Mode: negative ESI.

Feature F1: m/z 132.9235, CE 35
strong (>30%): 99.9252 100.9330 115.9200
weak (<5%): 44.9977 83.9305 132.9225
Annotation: Likely inorganic or metal-containing ion. Confidence 0.80. Observed at 13.9 min.

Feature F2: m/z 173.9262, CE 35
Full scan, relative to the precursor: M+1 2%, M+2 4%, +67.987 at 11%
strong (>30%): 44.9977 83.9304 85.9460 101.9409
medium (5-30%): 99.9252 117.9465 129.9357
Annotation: Likely inorganic or metal-containing ion. Confidence 0.80. Observed at 14.0 min.

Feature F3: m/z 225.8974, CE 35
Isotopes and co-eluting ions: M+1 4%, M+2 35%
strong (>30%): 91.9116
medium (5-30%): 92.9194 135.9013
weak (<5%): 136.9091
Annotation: Likely inorganic or metal-containing ion. Confidence 0.80. Observed at 14.0 min.

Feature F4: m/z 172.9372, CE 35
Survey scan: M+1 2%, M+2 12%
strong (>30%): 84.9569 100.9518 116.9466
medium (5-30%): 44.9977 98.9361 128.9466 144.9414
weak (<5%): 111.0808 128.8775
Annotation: Likely inorganic or metal-containing ion. Confidence 0.80. Observed at 14.0 min.

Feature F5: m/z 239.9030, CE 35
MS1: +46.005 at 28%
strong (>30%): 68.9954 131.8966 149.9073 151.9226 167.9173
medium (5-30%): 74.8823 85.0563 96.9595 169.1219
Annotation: Likely inorganic or metal-containing ion. Confidence 0.80. Observed at 14.0 min.

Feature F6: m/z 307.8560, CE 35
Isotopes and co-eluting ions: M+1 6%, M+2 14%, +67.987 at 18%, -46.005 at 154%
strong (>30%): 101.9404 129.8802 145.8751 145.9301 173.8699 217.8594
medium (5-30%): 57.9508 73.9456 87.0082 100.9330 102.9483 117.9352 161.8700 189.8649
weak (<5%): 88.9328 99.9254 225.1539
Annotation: Likely inorganic or metal-containing ion. Confidence 0.80. Observed at 14.0 min.

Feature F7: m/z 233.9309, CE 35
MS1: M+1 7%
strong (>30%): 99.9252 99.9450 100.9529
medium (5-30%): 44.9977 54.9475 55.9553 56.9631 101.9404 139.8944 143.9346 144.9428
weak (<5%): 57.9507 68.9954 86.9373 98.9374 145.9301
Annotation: Likely inorganic or metal-containing ion. Confidence 0.80. Observed at 14.0 min.

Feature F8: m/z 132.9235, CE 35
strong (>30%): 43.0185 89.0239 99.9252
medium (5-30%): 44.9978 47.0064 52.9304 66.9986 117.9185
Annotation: Likely inorganic or metal-containing ion. A better scan would help confirm this. Confidence 0.78. Observed at 14.0 min.

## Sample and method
Organism: Homo sapiens
Mass spectrometer: Thermo Orbitrap Fusion Lumos Tribrid
Study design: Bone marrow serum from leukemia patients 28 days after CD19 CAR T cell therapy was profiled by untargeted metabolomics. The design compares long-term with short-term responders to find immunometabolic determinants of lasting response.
Sample metadata: time: day 28 after CAR T infusion; method: reversed-phase negative; treatment: CD19 CAR T cell therapy; clinical group: leukemia, short-term responder to CD19 CAR T therapy; material: bone marrow serum
Dataset: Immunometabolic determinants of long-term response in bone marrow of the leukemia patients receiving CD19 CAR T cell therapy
